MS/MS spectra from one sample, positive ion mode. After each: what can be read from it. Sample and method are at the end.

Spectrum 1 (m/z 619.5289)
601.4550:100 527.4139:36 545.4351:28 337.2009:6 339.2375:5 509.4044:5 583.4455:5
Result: The ion is C39H71O5+. This scan alone may not settle the call. Much of the strong signal is not assigned to this ion. Elutes at 22.5 min.

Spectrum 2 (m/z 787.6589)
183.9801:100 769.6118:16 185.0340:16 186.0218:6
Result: Best ion formula, uncertain: C45H90N2O6P+. The selected precursor is its M+2 isotope peak. Estimated probability 0.62. Elutes at 22.5 min.

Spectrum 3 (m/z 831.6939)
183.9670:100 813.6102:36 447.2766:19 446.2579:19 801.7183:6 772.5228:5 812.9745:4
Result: Best ion formula, uncertain: C47H96N2O7P+. This scan alone may not settle the call. Elutes at 22.7 min.

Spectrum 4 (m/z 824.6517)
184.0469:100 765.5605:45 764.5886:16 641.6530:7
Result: Best ion formula, uncertain: C48H91NO7P+. This scan alone may not settle the call. Elutes at 22.7 min.

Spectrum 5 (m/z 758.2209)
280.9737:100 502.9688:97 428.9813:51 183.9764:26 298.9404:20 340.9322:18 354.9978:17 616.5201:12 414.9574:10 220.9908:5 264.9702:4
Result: Likely siloxane background ion. This scan alone may not settle the call. Estimated probability 0.93. Elutes at 22.7 min.

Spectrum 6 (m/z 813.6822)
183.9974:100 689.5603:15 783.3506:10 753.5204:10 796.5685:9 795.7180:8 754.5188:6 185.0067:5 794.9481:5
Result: Best ion formula, uncertain: C47H94N2O6P+. This scan alone may not settle the call. Much of the strong signal is not assigned to this ion. Elutes at 22.9 min.

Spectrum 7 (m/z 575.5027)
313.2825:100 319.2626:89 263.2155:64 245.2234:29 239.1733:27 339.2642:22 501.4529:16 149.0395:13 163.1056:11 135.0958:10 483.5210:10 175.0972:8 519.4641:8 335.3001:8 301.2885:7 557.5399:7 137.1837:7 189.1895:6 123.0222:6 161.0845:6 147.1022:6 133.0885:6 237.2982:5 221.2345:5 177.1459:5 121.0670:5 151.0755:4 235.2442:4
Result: Best ion formula, uncertain: C37H67O4+. Much of the strong signal is not assigned to this ion. Elutes at 22.4 min.

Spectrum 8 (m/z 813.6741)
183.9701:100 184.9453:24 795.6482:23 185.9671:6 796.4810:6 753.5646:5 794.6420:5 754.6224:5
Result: Best ion formula, uncertain: C47H92N2O6P+. The selected precursor is its M+2 isotope peak. Elutes at 22.5 min.

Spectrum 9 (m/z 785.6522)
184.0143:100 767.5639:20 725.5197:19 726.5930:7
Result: Best ion formula, uncertain: C45H90N2O6P+. Elutes at 22.6 min.

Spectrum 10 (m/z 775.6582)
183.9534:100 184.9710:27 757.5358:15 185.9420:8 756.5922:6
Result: Best ion formula, uncertain: C44H90N2O6P+. The selected precursor is its M+2 isotope peak. Elutes at 22.7 min.

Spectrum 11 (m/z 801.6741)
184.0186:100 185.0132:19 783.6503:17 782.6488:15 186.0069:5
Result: Best ion formula, uncertain: C46H92N2O6P+. The selected precursor is its M+2 isotope peak. Elutes at 22.7 min.

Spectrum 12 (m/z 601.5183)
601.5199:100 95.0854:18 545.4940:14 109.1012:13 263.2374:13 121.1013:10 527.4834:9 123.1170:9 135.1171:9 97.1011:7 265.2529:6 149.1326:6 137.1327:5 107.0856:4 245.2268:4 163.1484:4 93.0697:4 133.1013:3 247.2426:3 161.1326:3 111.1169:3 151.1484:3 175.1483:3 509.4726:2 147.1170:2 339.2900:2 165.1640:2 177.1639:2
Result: Best ion formula, uncertain: C39H69O4+. Estimated probability 0.85. Elutes at 22.4 min.
Peak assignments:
601.5199: C39H69O4+ precursor
545.4940: C36H65O3+ loss of C3H4O
527.4834: C36H63O2+ loss of C3H6O2
509.4726: C36H61O+ loss of C3H8O3
339.2900: C21H39O3+
265.2529: C18H33O+
263.2374: C18H31O+
247.2426: C18H31+
245.2268: C18H29+
177.1639: C13H21+
175.1483: C13H19+
165.1640: C12H21+
163.1484: C12H19+
161.1326: C12H17+
151.1484: C11H19+
149.1326: C11H17+
147.1170: C11H15+
137.1327: C10H17+
135.1171: C10H15+
133.1013: C10H13+
123.1170: C9H15+
121.1013: C9H13+
111.1169: C8H15+
109.1012: C8H13+
107.0856: C8H11+
97.1011: C7H13+
95.0854: C7H11+
93.0697: C7H9+

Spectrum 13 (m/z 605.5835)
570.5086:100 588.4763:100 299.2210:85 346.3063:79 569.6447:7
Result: Likely inorganic or metal-containing ion. This scan alone may not settle the call. Estimated probability 0.78. Elutes at 22.6 min.

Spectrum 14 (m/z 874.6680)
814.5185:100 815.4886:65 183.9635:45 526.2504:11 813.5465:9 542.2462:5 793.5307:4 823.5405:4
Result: Best ion formula, uncertain: C52H93NO7P+. This scan alone may not settle the call. Much of the strong signal is not assigned to this ion. Elutes at 23.0 min.

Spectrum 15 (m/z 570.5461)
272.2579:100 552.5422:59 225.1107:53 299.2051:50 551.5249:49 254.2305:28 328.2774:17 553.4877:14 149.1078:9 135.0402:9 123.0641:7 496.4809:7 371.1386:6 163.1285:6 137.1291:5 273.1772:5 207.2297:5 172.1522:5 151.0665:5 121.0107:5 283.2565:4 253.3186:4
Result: Best ion formula, uncertain: C35H72NO4+. This scan alone may not settle the call. Elutes at 22.8 min.

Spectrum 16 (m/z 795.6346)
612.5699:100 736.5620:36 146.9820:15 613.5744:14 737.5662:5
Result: Ion C44H89N2NaO6P+, likely [M+Na]+ of C44H89N2O6P; structure open. Estimated probability 0.78. Elutes at 22.7 min.
Peak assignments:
736.5620: C41H80NNaO6P+ loss of C3H9N
146.9820: C2H5NaO4P+

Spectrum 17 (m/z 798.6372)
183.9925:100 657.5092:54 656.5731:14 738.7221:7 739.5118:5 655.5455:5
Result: Likely the lipid PC O-38:3 (C46H88NO7P, [M+H]+). This scan alone may not settle the call. Estimated probability 0.75. Elutes at 22.5 min.
Peak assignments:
656.5731: C39H79NO4P+
183.9925: C7H5O4P+•

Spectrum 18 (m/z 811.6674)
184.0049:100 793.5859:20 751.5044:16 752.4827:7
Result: Best ion formula, uncertain: C47H92N2O6P+. This scan alone may not settle the call. Elutes at 22.5 min.

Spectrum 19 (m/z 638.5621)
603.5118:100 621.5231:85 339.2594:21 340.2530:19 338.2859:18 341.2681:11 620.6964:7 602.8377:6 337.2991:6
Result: Best ion formula, uncertain: C39H74NO5+. The selected precursor is its M+2 isotope peak. Elutes at 22.5 min.

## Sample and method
Sample origin: Homo sapiens
Mass spectrometer: LTQ Velos ETD
Study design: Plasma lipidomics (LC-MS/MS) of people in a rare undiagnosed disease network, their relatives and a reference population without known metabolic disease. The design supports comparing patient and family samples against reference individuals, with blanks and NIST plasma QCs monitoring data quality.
Method: LC-MS/MS lipidomics positive mode
Material: blood plasma
Clinical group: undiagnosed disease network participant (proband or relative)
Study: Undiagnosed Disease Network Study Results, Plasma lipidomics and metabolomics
